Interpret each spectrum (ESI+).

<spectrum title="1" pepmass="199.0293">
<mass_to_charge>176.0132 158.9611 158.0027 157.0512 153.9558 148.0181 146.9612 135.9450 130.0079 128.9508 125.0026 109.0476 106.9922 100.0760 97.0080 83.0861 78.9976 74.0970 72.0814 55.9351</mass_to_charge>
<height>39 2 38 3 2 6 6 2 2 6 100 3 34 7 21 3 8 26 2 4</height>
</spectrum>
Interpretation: Unknown. Retention 5.1 min.

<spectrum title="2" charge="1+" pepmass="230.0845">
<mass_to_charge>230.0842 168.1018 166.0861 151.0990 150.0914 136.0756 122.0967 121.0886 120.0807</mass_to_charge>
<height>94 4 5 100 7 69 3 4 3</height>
<ann>"C10H16NO3S+ (precursor)" "C9H14NO2+ (CH2OS lost)" "C9H12NO2+ (CH4OS lost)" "C9H13NO+•" "C9H12NO+ (CH4O2S lost)" "C8H10NO+ (C2H6O2S lost)" "" "" ""</ann>
</spectrum>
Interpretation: [M+H]+ of C10H15NO3S; best candidate, uncertain: 4-methoxy-3,5-dimethyl-2-(methylsulfonylmethyl)pyridine, COc1c(C)cnc(CS(C)(=O)=O)c1C. Retention 5.1 min.
Structure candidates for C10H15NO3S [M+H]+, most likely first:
4-methoxy-3,5-dimethyl-2-(methylsulfonylmethyl)pyridine, COc1c(C)cnc(CS(C)(=O)=O)c1C: 0.68
something else: 0.32

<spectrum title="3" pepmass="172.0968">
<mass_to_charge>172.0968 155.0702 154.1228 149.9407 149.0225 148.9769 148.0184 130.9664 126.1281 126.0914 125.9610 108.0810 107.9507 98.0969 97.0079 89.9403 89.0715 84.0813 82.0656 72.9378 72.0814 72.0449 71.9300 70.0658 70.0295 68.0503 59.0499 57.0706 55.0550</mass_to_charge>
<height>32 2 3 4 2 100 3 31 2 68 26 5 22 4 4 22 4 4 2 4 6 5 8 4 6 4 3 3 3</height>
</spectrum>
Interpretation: Ion formula C8H14NO3+; adduct and structure open. Some main peaks are unassigned, so the spectrum may be mixed. Retention 5.1 min.

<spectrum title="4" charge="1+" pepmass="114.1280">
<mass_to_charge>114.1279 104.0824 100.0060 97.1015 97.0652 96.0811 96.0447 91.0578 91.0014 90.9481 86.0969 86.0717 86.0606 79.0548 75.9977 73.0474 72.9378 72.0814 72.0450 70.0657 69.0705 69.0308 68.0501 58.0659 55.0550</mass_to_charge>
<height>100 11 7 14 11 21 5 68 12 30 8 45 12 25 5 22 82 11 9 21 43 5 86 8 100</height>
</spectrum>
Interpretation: Tentative composition C7H16N+. Retention 5.1 min.

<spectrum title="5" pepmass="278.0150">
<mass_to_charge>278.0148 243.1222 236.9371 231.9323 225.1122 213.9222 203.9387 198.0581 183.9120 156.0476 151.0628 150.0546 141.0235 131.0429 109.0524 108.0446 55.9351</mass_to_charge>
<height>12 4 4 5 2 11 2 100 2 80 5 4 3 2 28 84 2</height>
<ann>"C9H12NO5S2+ (precursor)" "" "" "" "" "" "" "C9H12NO2S+ (SO3 lost)" "" "C7H10NOS+ (C2H2O4S lost)" "" "" "" "" "C6H7NO+•" "C6H6NO+ (C3H6O4S2 lost)" ""</ann>
</spectrum>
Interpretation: [M+H]+ of C9H11NO5S2; best candidate, uncertain: 3-(methylthio)acetaminophen sulfate, CSc1cc(NC(C)=O)ccc1OS(=O)(=O)O. Class: Organic sulfuric acids and derivatives. Retention 5.1 min.
Structure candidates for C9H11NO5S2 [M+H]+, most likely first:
3-(methylthio)acetaminophen sulfate, CSc1cc(NC(C)=O)ccc1OS(=O)(=O)O: 0.58
something else: 0.42

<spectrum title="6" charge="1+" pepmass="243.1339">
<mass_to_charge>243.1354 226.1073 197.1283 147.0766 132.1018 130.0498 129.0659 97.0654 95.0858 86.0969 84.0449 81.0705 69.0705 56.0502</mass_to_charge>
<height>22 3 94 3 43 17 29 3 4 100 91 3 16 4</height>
<ann>"C11H19N2O4+ (precursor)" "" "C10H17N2O2+ (CH2O2 lost)" "" "C6H14NO2+ (C5H5NO2 lost)" "C5H8NO3+ (C6H11NO lost)" "C5H9N2O2+ (C6H10O2 lost)" "" "C7H11+ (C4H8N2O4 lost)" "C5H12N+ (C6H7NO4 lost)" "C4H6NO+ (C7H13NO3 lost)" "" "C5H9+ (C6H10N2O4 lost)" ""</ann>
</spectrum>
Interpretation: C11H19N2O4+; most likely C11H18N2O4 as [M+H]+. No structure assigned. Class: Carboxylic acids and derivatives. Retention 5.1 min.
Structure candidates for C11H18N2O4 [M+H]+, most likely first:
3-(5-butan-2-yl-3,6-dioxopiperazin-2-yl)propanoic acid, CCC(C)C1NC(=O)C(CCC(=O)O)NC1=O: 0.07
PyroglutamylIsoleucine, CCC(C)C(NC(=O)C1CCC(=O)N1)C(=O)O: 0.06
Pyroglutamylleucine, CC(C)CC(NC(=O)C1CCC(=O)N1)C(=O)O: 0.05
something else: 0.82

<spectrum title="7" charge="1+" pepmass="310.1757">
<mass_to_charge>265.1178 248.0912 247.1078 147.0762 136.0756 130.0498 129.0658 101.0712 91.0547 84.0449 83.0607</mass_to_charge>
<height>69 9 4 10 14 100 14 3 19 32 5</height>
<ann>"" "" "C13H15N2O3+ (C2H9NO lost)" "C5H11N2O3+ (C10H13NO lost)" "C8H10NO+ (C7H14N2O3 lost)" "C5H8NO3+ (C10H16N2O lost)" "C5H9N2O2+ (C10H15NO2 lost)" "" "C7H7+" "C4H6NO+" "C4H7N2+"</ann>
</spectrum>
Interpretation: C15H24N3O4+; most likely C15H20N2O4 as [M+NH4]+. No structure assigned. Class: Carboxylic acids and derivatives. Retention 5.2 min.
Structure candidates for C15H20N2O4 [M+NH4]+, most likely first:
Phenyl-butyryl-glutamine, NC(=O)CCC(NC(=O)CCCc1ccccc1)C(=O)O: 0.14
something else: 0.86

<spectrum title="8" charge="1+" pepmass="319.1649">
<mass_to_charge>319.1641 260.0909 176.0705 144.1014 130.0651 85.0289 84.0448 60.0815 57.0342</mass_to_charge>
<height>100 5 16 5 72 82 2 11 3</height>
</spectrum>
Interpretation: Candidate ion formulas, none certain: C17H23N2O4+, score 0.59. If right, neutral C17H22N2O4, [M+H]+. Assuming C17H23N2O4+: assigned ions: 176.0705 C10H10NO2+, 144.1014 C7H14NO2+, 130.0651 C9H8N+, 85.0289 C4H5O2+, 60.0815 C3H10N+. Retention 5.2 min.

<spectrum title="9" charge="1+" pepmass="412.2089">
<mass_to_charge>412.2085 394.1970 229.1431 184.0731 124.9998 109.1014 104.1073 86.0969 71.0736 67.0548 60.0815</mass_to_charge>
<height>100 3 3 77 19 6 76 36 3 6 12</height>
<ann>"C17H35NO8P+ (precursor)" "" "C12H21O4+ (C5H14NO4P lost)" "C5H15NO4P+" "C2H6O4P+" "C8H13+" "C5H14NO+" "C5H12N+" "" "C5H7+" "C3H10N+"</ann>
</spectrum>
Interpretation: Tentatively the lipid LPC 9:1;O (C17H34NO8P, [M+H]+). Retention 5.2 min.

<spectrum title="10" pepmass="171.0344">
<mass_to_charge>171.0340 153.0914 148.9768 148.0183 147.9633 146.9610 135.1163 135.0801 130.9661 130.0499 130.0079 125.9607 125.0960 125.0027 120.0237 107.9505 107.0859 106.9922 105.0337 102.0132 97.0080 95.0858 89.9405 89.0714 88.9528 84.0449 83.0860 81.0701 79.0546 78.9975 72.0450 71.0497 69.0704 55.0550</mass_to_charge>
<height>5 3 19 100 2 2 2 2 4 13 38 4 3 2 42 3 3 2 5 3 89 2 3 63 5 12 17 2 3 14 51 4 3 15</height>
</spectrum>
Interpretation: Low-mass fragments fit 84.0449 C4H6NO+. Retention 5.2 min.

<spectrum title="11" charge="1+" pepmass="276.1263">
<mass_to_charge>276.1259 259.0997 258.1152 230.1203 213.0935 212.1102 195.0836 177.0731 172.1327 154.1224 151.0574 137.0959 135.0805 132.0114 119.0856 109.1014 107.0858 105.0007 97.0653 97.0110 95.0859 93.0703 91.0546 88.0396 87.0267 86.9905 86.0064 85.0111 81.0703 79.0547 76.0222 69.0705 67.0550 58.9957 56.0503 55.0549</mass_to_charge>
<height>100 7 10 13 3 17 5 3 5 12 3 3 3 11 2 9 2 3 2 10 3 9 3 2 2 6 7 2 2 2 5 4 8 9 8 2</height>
<ann>"C12H22NO4S+ (precursor)" "C12H19O4S+ (NH3 lost)" "" "" "" "C11H18NOS+ (CH2O2 + H2O lost)" "C11H15OS+ (CH7NO3 lost)" "C11H13S+ (CH9NO4 lost)" "" "C9H16NO+ (C3H6O3S lost)" "C9H11S+ (C3H11NO4 lost)" "C9H13O+ (C3H9NO3S lost)" "C9H11O+ (C3H11NO3S lost)" "C4H6NO2S+ (C8H16O2 lost)" "C9H11+ (C3H11NO4S lost)" "C8H13+ (C4H9NO4S lost)" "C8H11+ (C4H11NO4S lost)" "C3H5O2S+ (C9H17NO2 lost)" "C6H9O+ (C6H13NO3S lost)" "C5H5S+ (C7H17NO4 lost)" "C7H11+ (C5H11NO4S lost)" "C7H9+ (C5H13NO4S lost)" "C7H7+ (C5H15NO4S lost)" "C3H6NO2+ (C9H16O2S lost)" "C4H7S+ (C8H15NO4 lost)" "C3H3OS+ (C9H19NO3 lost)" "C3H4NS+ (C9H18O4 lost)" "C4H5S+ (C8H17NO4 lost)" "C6H9+ (C6H13NO4S lost)" "C6H7+ (C6H15NO4S lost)" "C2H6NS+" "C5H9+" "C5H7+" "C2H3S+" "C3H6N+" "C4H7+"</ann>
</spectrum>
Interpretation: [M+H]+ of C12H21NO4S; best candidate, uncertain: 2-(7-carboxyheptyl)-1,3-thiazolidine-4-carboxylic acid, O=C(O)CCCCCCCC1NC(C(=O)O)CS1. Class: Carboxylic acids and derivatives. Retention 5.2 min.
Structure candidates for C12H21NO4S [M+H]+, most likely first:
2-(7-carboxyheptyl)-1,3-thiazolidine-4-carboxylic acid, O=C(O)CCCCCCCC1NC(C(=O)O)CS1: 0.68
something else: 0.32

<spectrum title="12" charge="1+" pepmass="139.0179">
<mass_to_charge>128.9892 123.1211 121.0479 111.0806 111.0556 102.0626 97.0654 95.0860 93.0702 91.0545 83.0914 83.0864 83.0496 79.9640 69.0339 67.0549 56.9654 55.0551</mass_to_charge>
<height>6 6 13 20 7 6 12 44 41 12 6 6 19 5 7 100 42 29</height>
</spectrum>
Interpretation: No annotation. Retention 5.2 min.

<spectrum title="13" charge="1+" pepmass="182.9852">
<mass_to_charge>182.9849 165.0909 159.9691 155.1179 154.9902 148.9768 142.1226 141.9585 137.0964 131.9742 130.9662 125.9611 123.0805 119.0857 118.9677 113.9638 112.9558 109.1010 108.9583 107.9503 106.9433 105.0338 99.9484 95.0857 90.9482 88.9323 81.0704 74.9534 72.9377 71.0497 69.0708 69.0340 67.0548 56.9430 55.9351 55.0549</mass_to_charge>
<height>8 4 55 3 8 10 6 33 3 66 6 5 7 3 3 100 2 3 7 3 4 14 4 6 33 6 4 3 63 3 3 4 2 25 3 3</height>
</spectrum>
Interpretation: Reads as inorganic or metal-containing ion. This scan alone may not settle the call. Retention 5.2 min.

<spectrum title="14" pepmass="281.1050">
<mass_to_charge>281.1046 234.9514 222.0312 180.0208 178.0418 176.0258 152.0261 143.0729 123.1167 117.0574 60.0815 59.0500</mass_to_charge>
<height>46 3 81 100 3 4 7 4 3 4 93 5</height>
<ann>"C14H18ClN2O2+ (precursor)" "" "C11H9ClNO2+ (C3H9N lost)" "C9H7ClNO+ (C5H11NO lost)" "" "" "C8H7ClN+ (C6H11NO2 lost)" "" "" "" "C3H10N+" "C3H7O+"</ann>
</spectrum>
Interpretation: C14H18ClN2O2+; most likely C14H18ClN2O2 as [M]+. No structure assigned. Retention 5.2 min.
Structure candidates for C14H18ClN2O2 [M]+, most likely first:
C[N+](C)(C)C(Cc1c[nH]c2ccc(Cl)cc12)C(=O)O (in silico): 0.07
C[N+](C)(C)C(Cc1c[nH]c2c(Cl)cccc12)C(=O)O (in silico): 0.05
something else: 0.88

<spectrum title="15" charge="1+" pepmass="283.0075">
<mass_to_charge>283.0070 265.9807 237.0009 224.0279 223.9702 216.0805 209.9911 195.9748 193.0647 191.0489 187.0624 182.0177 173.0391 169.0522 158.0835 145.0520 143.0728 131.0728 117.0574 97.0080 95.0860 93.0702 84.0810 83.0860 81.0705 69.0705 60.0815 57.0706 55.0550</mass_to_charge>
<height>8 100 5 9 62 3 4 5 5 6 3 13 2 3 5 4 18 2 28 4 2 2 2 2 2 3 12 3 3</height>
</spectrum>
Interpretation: Ion formula C11H12BrN2O2+; adduct and structure open. Retention 5.3 min.

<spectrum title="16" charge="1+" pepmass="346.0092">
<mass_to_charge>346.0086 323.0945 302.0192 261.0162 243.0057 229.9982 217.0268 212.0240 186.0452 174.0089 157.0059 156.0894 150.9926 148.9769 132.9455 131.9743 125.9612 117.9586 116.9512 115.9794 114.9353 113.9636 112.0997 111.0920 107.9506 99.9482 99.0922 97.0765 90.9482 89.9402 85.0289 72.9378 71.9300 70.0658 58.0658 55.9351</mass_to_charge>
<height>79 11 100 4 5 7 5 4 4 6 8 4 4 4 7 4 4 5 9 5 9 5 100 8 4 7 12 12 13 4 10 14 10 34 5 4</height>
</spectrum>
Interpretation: Likely iron adduct ion: FeC10H14N2O8+. Retention 5.3 min.

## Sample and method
Organism: Homo sapiens
Study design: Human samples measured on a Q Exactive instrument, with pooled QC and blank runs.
Run details: method: Q Exactive
Data set: data grenoble-08-06-2020-blabla
